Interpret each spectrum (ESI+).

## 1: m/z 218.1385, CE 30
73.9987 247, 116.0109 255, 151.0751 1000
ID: Best ion formula, uncertain: C10H20NO4+. The spectrum may be mixed. RT 149 s.
Assigned peaks: 151.0751 C9H11O2+ loss of CH9NO2

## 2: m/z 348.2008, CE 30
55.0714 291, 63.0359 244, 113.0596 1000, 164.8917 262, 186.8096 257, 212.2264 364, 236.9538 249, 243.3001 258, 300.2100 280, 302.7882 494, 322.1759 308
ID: Best ion formula, uncertain: C16H30NO7+. This scan alone may not settle the call. Some main peaks are unassigned, so the spectrum may be mixed. RT 149 s.

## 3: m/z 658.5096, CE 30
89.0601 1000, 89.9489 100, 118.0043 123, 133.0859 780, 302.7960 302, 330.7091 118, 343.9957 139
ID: Best ion formula, uncertain: C33H72NO11+. RT 146 s.
Assigned peaks: 89.0601 C4H9O2+; 133.0859 C6H13O3+
Structure candidates for C33H68O11 [M+NH4]+, most likely first: C13-Alcohol-10-ethoxylate, CCCCCCCCCCCCCOCCOCCOCCOCCOCCOCCOCCOCCOCCOCCO (0.22); something else (0.78)

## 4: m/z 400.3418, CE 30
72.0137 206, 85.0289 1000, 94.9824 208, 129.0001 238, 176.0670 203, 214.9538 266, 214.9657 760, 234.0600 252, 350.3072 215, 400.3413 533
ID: Best ion formula, uncertain: C23H46NO4+. Some main peaks are unassigned, so the spectrum may be mixed. RT 155 s.

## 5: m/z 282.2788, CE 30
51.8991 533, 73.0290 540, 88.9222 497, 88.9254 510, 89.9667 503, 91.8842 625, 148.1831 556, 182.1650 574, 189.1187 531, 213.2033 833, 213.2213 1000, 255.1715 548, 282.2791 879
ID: Best ion formula, uncertain: C18H36NO+. Some main peaks are unassigned, so the spectrum may be mixed. RT 151 s.

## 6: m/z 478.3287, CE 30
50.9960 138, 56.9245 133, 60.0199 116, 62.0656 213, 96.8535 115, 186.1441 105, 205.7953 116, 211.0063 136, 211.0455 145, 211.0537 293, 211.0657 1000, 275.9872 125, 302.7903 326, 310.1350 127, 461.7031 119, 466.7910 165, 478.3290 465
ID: Ion formula C24H49NO6P+; adduct and structure open. This ion alone may not settle the call. RT 151 s.

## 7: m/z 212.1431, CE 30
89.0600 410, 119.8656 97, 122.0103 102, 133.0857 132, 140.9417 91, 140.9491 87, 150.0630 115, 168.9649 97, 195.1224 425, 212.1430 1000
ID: Formula: undetermined. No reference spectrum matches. The spectrum may be mixed. RT 155 s.

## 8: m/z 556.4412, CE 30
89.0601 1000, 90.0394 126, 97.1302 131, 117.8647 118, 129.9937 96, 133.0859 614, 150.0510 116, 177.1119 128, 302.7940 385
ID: Best ion formula, uncertain: C28H62NO9+. This scan alone may not settle the call. RT 147 s.
Assigned peaks: 89.0601 C4H9O2+; 133.0859 C6H13O3+; 177.1119 C8H17O4+
Structure candidates for C28H58O9 [M+NH4]+, most likely first: Octaethylene glycol monododecyl ether, CCCCCCCCCCCCOCCOCCOCCOCCOCCOCCOCCOCCO (0.31); something else (0.69)

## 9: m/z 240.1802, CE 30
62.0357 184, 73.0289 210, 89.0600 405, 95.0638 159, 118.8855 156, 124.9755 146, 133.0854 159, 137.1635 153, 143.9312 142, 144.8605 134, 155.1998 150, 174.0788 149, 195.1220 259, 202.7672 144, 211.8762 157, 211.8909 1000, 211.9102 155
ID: Best ion formula, uncertain: C10H26NO5+. This spectrum alone may not be enough to confirm it. Some main peaks are unassigned, so the spectrum may be mixed. RT 150 s.

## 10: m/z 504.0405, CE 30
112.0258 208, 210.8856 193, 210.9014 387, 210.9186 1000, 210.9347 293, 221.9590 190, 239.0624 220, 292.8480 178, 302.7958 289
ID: Reads as inorganic or metal-containing ion. RT 155 s.

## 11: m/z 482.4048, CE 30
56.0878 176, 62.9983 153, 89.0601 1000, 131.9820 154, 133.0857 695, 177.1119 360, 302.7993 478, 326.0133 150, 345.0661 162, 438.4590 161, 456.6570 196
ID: Best ion formula, uncertain: C25H56NO7+. This spectrum alone may not be enough to confirm it. RT 146 s.
Structure candidates for C25H52O7 [M+NH4]+, most likely first: CCCCCCCCCCCCCOCCOCCOCCOCCOCCOCCO (0.18); CCCCCCCCCCCC(C)OCCOCCOCCOCCOCCOCCO (in silico) (0.04); something else (0.78)

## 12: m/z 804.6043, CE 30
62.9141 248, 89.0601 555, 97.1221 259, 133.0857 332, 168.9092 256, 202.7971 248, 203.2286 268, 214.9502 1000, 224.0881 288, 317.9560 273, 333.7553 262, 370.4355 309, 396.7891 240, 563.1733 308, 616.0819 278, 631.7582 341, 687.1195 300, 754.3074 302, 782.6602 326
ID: Formula: undetermined. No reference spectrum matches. RT 152 s.

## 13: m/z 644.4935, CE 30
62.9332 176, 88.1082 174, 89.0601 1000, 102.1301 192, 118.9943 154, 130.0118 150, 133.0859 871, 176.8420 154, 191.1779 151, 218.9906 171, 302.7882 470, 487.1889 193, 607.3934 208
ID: Ion C32H70NO11+, likely [M+NH4]+ of C32H66O11; structure open. RT 147 s.

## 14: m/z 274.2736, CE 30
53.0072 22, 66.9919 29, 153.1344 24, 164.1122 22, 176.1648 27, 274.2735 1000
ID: Best ion formula, uncertain: C16H36NO2+. This scan alone may not settle the call. RT 146 s.

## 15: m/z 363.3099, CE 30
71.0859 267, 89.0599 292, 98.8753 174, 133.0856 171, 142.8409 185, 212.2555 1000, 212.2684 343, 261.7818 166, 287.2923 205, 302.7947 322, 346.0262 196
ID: Formula: undetermined. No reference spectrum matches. RT 154 s.

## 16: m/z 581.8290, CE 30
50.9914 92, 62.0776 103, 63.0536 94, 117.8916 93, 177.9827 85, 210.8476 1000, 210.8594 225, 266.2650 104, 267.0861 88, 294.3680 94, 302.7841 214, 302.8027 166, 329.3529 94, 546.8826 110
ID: Reads as inorganic or metal-containing ion. RT 146 s.

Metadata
MS platform: Thermo Q Exactive HF-X Orbitrap
Method: data-dependent MS2, positive mode
Run type: pooled QC
Run details: chromatography: Reversed phase; Thermo Accucore C30 (150 x 2.1mm,2.6um); material: Hep3B Cells
Dataset: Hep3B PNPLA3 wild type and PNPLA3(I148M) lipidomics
